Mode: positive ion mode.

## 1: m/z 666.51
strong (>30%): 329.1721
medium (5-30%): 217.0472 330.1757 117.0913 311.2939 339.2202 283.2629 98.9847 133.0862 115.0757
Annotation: Fragments with one fitting formula: 133.0862 C6H13O3+, 117.0913 C6H13O2+, 115.0757 C6H11O2+. RT 1719 s.

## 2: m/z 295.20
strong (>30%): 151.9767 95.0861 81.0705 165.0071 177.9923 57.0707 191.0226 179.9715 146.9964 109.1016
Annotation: Fragments with one fitting formula: 109.1016 C8H13+, 95.0861 C7H11+, 81.0705 C6H9+, 57.0707 C4H9+. RT 1720 s.

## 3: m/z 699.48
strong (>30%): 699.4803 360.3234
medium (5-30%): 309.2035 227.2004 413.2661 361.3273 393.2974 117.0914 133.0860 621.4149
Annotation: Fragments with one fitting formula: 117.0914 C6H13O2+. RT 1721 s.

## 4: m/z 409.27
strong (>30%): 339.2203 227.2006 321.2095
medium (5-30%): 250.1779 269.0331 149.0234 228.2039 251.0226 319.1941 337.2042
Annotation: Unknown. RT 1721 s.

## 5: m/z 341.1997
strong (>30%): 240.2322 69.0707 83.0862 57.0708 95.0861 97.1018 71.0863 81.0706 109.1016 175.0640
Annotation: Fragments with one fitting formula: 109.1016 C8H13+, 97.1018 C7H13+, 95.0861 C7H11+, 83.0862 C6H11+, 81.0706 C6H9+, 71.0863 C5H11+, 69.0707 C5H9+. RT 1721 s.

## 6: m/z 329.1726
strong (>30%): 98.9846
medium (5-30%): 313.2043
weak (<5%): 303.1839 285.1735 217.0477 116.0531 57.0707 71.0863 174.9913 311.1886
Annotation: Unknown. RT 1722 s.

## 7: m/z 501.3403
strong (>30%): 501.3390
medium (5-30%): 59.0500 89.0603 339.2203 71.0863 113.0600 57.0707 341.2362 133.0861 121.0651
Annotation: Fragments with one fitting formula: 133.0861 C6H13O3+, 121.0651 C8H9O+, 113.0600 C6H9O2+, 89.0603 C4H9O2+, 71.0863 C5H11+, 59.0500 C3H7O+, 57.0707 C4H9+. Possible markers: 133.0861 (polyethylene glycol unit), 89.0603 (polyethylene glycol unit). RT 1722 s.

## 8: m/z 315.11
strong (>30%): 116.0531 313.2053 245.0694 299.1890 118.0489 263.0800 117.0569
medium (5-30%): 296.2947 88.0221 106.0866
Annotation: Fragments with one fitting formula: 106.0866 C4H12NO2+. RT 1722 s.

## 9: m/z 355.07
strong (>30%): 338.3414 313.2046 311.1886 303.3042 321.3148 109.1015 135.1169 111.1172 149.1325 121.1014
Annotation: Fragments with one fitting formula: 149.1325 C11H17+, 135.1169 C10H15+, 121.1014 C9H13+, 111.1172 C8H15+, 109.1015 C8H13+. RT 1723 s.

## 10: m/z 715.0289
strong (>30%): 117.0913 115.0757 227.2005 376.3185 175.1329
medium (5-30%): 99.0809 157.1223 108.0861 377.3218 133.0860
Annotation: Fragments with one fitting formula: 117.0913 C6H13O2+, 115.0757 C6H11O2+, 99.0809 C6H11O+. RT 1723 s.

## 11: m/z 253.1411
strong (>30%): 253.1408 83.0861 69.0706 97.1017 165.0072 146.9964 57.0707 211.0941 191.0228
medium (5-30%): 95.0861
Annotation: Fragments with one fitting formula: 97.1017 C7H13+, 95.0861 C7H11+, 83.0861 C6H11+, 69.0706 C5H9+. RT 1724 s.

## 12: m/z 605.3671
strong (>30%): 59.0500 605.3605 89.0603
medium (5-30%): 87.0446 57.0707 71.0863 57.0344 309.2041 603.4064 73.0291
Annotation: Fragments with one fitting formula: 89.0603 C4H9O2+, 87.0446 C4H7O2+, 73.0291 C3H5O2+, 71.0863 C5H11+, 59.0500 C3H7O+. Possible markers: 89.0603 (polyethylene glycol unit). RT 1724 s.

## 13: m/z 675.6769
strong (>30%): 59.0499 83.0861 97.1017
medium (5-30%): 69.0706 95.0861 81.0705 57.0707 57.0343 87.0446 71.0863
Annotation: Fragments with one fitting formula: 97.1017 C7H13+, 95.0861 C7H11+, 87.0446 C4H7O2+, 83.0861 C6H11+, 81.0705 C6H9+, 71.0863 C5H11+, 69.0706 C5H9+, 59.0499 C3H7O+, 57.0707 C4H9+, 57.0343 C3H5O+. RT 1724 s.

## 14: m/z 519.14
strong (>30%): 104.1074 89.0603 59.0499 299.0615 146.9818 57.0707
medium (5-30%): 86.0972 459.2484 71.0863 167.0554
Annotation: Fragments with one fitting formula: 104.1074 C5H14NO+, 89.0603 C4H9O2+, 86.0972 C5H12N+, 71.0863 C5H11+, 59.0499 C3H7O+. Possible markers: 104.1074 (choline), 89.0603 (polyethylene glycol unit). RT 1724 s.

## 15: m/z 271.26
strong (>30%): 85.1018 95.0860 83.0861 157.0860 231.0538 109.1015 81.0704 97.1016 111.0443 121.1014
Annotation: No annotation. RT 1724 s.

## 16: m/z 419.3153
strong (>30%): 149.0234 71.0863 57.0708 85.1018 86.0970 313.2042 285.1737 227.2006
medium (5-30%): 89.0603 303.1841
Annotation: Fragments with one fitting formula: 89.0603 C4H9O2+, 86.0970 C5H12N+, 85.1018 C6H13+, 71.0863 C5H11+. Possible markers: 89.0603 (polyethylene glycol unit), 86.0970 (leucine or isoleucine immonium). RT 1724 s.

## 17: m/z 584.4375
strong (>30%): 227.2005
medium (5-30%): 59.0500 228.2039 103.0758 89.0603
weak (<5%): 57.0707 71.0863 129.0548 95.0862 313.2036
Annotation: Fragments with one fitting formula: 103.0758 C5H11O2+, 89.0603 C4H9O2+, 59.0500 C3H7O+. RT 1725 s.

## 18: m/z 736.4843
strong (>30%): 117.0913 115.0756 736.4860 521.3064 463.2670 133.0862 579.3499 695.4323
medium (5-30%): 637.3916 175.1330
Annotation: Fragments with one fitting formula: 133.0862 C6H13O3+, 117.0913 C6H13O2+, 115.0756 C6H11O2+. Possible markers: 133.0862 (polyethylene glycol unit). RT 1725 s.

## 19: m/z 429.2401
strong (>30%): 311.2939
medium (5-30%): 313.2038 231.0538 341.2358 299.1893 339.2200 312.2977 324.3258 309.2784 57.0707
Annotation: Fragments with one fitting formula: 57.0707 C4H9+. RT 1725 s.

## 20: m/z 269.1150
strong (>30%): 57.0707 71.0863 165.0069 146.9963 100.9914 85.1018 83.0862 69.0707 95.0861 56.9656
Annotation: Fragments with one fitting formula: 95.0861 C7H11+, 85.1018 C6H13+, 83.0862 C6H11+, 71.0863 C5H11+, 69.0707 C5H9+, 57.0707 C4H9+. RT 1726 s.

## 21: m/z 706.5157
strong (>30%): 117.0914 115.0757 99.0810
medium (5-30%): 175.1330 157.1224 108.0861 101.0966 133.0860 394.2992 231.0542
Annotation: Fragments with one fitting formula: 117.0914 C6H13O2+, 115.0757 C6H11O2+, 101.0966 C6H13O+, 99.0810 C6H11O+. RT 1726 s.

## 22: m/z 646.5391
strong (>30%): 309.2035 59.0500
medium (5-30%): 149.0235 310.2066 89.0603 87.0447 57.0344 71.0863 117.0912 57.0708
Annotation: Fragments with one fitting formula: 117.0912 C6H13O2+, 89.0603 C4H9O2+, 87.0447 C4H7O2+, 71.0863 C5H11+, 59.0500 C3H7O+. RT 1726 s.

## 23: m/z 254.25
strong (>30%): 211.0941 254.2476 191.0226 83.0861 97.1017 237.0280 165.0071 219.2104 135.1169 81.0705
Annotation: Fragments with one fitting formula: 97.1017 C7H13+, 83.0861 C6H11+, 81.0705 C6H9+. RT 1726 s.

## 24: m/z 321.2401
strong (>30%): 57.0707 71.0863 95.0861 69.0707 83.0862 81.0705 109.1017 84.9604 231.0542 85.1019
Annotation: Fragments with one fitting formula: 109.1017 C8H13+, 95.0861 C7H11+, 85.1019 C6H13+, 83.0862 C6H11+, 81.0705 C6H9+, 71.0863 C5H11+, 69.0707 C5H9+, 57.0707 C4H9+. RT 1726 s.

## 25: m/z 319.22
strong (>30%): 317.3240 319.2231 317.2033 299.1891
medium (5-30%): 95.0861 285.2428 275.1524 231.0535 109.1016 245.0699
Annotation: Fragments with one fitting formula: 109.1016 C8H13+, 95.0861 C7H11+. RT 1726 s.

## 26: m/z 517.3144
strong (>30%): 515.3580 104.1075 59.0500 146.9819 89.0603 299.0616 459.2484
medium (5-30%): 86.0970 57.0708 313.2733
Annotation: Fragments with one fitting formula: 104.1075 C5H14NO+, 89.0603 C4H9O2+, 86.0970 C5H12N+, 59.0500 C3H7O+. Possible markers: 104.1075 (choline), 89.0603 (polyethylene glycol unit), 86.0970 (leucine or isoleucine immonium). RT 1727 s.

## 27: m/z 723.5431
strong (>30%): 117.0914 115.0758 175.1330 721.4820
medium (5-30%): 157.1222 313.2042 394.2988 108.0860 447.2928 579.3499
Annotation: Fragments with one fitting formula: 117.0914 C6H13O2+, 115.0758 C6H11O2+. RT 1727 s.

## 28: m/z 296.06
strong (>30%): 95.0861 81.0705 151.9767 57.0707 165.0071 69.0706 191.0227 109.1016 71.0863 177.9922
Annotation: Fragments with one fitting formula: 95.0861 C7H11+, 81.0705 C6H9+, 71.0863 C5H11+, 69.0706 C5H9+, 57.0707 C4H9+. RT 1727 s.

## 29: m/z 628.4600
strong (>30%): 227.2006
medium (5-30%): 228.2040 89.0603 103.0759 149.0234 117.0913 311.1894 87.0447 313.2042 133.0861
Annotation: Fragments with one fitting formula: 133.0861 C6H13O3+, 117.0913 C6H13O2+, 103.0759 C5H11O2+, 89.0603 C4H9O2+, 87.0447 C4H7O2+. RT 1727 s.

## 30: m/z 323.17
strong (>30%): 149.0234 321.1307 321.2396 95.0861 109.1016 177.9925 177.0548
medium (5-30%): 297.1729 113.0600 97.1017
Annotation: Fragments with one fitting formula: 113.0600 C6H9O2+, 109.1016 C8H13+, 97.1017 C7H13+, 95.0861 C7H11+. RT 1727 s.

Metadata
Species: Theonella swinhoei
MS platform: Q Exactive
Preparation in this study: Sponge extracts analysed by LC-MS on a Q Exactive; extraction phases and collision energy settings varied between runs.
Title: Theonella swinhoei (white chemotype)
MassIVE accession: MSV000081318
